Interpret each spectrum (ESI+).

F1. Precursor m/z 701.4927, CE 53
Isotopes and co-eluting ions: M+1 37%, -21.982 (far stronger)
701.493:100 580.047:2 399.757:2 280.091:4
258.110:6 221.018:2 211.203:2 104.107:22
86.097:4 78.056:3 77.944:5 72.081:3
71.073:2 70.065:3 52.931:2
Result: Tentatively O=C1CCCCC(=O)NCCCCCCNC(=O)CCCCC(=O)NCCCCCCNC(=O)CCCCC(=O)NCCCCCCN1 (C36H66N6O6, [M+Na]+). This ion alone may not settle the call. RT 13.9 min.
Assigned peaks: 701.493 C36H66N6NaO6+ (precursor); 280.091 C10H15N3NaO5+; 258.110 C13H17NNaO3+; 104.107 C5H14NO+; 86.097 C5H12N+; 78.056 C2H8NO2+; 72.081 C4H10N+; 70.065 C4H8N+

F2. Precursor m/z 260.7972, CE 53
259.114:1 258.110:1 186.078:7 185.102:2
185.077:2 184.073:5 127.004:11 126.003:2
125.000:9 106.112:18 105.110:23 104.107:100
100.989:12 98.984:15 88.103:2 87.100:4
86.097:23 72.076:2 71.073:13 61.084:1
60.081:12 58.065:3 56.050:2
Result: Fragments with one fitting formula: 60.081 C3H10N+. Formula: undetermined. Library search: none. The spectrum may be mixed. RT 13.9 min.

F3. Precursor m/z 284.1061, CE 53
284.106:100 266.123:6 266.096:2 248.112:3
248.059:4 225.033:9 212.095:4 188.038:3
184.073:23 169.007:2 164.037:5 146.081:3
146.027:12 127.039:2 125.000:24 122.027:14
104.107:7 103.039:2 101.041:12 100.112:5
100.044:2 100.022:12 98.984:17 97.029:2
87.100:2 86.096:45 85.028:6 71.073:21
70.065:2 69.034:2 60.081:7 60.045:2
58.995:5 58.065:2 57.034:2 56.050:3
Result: Neutral losses: C3H9N to 225.033. Fragments with one fitting formula: 146.081 C6H12NO3+, 104.107 C5H14NO+, 100.112 C6H14N+, 86.096 C5H12N+, 85.028 C4H5O2+, 60.081 C3H10N+, 60.045 C2H6NO+, 57.034 C3H5O+, 56.050 C3H6N+. Often a marker: 104.107 (choline); isomers are possible. Formula: undetermined. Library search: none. RT 13.9 min.

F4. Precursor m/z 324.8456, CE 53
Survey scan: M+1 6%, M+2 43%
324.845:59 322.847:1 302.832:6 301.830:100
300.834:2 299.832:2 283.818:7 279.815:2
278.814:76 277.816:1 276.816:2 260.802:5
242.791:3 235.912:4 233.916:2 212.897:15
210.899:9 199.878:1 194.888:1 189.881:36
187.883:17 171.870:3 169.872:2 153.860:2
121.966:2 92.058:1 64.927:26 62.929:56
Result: Reads as inorganic or metal-containing ion. RT 13.9 min.

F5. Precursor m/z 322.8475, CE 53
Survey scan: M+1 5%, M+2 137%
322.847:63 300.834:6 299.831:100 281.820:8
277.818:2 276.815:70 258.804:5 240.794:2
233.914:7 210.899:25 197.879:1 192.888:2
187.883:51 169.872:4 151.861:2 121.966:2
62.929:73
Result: Reads as inorganic or metal-containing ion. RT 13.9 min.

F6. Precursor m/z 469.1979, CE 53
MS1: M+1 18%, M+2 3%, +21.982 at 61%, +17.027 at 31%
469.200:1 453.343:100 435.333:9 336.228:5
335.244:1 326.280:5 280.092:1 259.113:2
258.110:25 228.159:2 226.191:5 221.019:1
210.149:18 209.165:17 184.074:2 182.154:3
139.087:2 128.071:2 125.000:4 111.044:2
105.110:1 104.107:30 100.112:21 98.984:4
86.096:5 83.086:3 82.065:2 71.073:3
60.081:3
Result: Fragments with one fitting formula: 104.107 C5H14NO+, 100.112 C6H14N+, 86.096 C5H12N+. Often a marker: 104.107 (choline); isomers are possible. Formula: undetermined. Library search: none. RT 13.9 min.

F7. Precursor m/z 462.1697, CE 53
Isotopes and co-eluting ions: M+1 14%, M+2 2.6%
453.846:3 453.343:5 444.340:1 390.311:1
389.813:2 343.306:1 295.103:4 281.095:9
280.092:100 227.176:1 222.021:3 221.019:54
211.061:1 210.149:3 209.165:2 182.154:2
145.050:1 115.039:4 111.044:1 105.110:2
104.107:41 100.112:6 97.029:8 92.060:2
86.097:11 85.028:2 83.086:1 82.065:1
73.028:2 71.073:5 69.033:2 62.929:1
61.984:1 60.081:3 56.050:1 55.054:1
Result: Fragments with one fitting formula: 104.107 C5H14NO+, 100.112 C6H14N+, 97.029 C5H5O2+, 86.097 C5H12N+. Often a marker: 104.107 (choline); isomers are possible. Formula: undetermined. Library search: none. RT 13.9 min.

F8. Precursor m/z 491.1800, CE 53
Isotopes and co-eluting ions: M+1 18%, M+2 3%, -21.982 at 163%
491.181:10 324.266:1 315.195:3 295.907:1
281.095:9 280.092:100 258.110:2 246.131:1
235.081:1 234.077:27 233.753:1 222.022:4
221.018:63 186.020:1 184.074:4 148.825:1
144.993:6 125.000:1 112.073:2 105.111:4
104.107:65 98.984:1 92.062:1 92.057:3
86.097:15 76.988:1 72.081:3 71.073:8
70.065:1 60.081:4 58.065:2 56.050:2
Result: Fragments with one fitting formula: 104.107 C5H14NO+, 86.097 C5H12N+. Often a marker: 104.107 (choline); isomers are possible. Formula: undetermined. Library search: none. RT 13.9 min.

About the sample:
Instrument: Thermo Q Exactive Orbitrap
Study design: Ovarian cancer cell lines OVCAR-5 and CaOV3 and their carboplatin-resistant derivatives were compared by untargeted metabolomics to find features of chemoresistance. Media-only controls, extraction blanks and pooled QCs were also run.
Run details: run type: pooled QC; method: MS/MS positive mode; material: Cultured cells; chromatography: HILIC; SeQuant ZIC-pHILIC (150 x 4.2 mm, 5 um)
Title: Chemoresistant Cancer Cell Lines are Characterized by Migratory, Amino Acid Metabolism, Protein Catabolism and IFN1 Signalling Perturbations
